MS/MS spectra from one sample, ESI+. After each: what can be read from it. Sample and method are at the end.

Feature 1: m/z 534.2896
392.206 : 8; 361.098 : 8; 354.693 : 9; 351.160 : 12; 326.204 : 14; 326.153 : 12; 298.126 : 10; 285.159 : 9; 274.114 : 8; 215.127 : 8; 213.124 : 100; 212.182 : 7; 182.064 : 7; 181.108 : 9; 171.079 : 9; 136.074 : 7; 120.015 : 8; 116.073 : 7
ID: No confident formula. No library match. RT = 227 s

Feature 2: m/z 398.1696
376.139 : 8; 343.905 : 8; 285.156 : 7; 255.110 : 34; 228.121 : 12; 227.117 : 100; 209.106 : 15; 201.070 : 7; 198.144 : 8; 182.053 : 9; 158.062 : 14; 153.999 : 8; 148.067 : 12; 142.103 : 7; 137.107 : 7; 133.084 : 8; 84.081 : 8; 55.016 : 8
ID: Low-mass fragments fit 137.107 C8H13N2+, 84.081 C5H10N+, 55.016 C3H3O+. No confident formula. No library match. RT = 242 s

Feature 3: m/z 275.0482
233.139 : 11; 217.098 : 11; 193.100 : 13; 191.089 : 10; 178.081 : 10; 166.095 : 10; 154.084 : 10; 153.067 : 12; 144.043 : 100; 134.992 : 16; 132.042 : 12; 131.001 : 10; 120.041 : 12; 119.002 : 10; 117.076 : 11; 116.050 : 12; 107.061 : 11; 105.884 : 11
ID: Ion formula probably C13H11N2O3S+. RT = 281 s

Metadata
Source given for the study: Homo sapiens
Acquired on: maXis
Preparation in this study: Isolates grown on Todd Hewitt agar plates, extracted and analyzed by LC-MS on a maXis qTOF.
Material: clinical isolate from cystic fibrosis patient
Medium: Todd Hewitt agar
Dataset: CF Strains Todd Hewitt Agar
Tags: Cystic fibrosis, bacterial isolates
